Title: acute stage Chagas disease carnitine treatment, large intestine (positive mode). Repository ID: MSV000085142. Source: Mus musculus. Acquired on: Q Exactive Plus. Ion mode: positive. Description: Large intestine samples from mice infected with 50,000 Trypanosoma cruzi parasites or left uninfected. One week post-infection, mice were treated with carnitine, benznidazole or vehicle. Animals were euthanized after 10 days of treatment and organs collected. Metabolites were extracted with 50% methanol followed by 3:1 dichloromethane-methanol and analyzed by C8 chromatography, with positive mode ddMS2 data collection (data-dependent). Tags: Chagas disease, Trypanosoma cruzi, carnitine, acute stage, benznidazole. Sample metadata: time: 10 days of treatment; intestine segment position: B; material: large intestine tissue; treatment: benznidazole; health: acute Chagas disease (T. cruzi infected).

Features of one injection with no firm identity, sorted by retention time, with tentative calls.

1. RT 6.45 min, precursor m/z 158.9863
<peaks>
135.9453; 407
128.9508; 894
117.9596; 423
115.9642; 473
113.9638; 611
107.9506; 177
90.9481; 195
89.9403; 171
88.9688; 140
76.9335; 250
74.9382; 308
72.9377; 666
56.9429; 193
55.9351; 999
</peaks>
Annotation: Likely inorganic or metal-containing ion. (p = 0.80)

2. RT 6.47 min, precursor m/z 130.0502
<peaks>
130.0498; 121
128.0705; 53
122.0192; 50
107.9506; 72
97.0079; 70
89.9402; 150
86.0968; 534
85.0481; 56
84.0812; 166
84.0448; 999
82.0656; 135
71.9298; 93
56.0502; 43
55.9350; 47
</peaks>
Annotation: Likely Pyroglutamic acid, O=C1CCC(C(=O)O)N1 or a close isomer (C5H7NO3, [M+H]+). Class: Carboxylic acids and derivatives. (p = 0.78).
Ranked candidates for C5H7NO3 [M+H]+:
  Pyroglutamic acid, O=C1CCC(C(=O)O)N1 0.44
  4-hydroxy-2,3-dihydro-1H-pyrrole-2-carboxylic acid, O=C(O)C1CC(O)=CN1 0.03
  none of these 0.53
Annotated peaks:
  56.0502 C3H6N+ (C2H2O3 lost)
  84.0448 C4H6NO+ (CH2O2 lost)
  130.0498 C5H8NO3+ precursor

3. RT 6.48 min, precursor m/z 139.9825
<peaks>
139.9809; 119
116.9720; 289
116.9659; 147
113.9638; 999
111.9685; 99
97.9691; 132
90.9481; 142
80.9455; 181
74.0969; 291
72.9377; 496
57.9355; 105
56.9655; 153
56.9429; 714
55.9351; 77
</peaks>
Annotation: Likely inorganic or metal-containing ion. (p = 0.80)

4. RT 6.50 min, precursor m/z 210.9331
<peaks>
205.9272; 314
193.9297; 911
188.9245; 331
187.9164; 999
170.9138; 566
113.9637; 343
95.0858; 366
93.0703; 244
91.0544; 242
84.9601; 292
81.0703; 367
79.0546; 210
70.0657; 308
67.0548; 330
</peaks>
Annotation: Likely inorganic or metal-containing ion. A better scan would help confirm this. (p = 0.78)

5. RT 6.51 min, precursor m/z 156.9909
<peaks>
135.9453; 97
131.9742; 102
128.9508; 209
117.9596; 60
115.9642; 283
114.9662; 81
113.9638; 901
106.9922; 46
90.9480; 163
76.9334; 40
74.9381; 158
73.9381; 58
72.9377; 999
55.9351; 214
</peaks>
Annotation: Likely inorganic or metal-containing ion. (p = 0.80)

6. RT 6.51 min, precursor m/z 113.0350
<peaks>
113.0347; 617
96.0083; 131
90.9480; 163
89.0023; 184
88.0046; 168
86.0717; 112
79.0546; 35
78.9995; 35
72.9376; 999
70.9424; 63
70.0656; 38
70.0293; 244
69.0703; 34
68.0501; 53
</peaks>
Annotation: Composition C4H5N2O2+; not identified further. A better scan would help confirm this. Some main peaks are unassigned, so the spectrum may be mixed.

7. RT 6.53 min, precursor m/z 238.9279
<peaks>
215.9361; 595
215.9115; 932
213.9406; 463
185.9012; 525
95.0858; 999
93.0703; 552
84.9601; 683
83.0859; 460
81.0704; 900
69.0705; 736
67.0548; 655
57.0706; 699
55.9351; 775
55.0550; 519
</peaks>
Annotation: Likely inorganic or metal-containing ion. A better scan would help confirm this. (p = 0.78)

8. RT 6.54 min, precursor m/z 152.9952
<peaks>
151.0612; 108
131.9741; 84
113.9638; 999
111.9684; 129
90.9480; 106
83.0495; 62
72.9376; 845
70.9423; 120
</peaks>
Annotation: Likely inorganic or metal-containing ion. (p = 0.80)
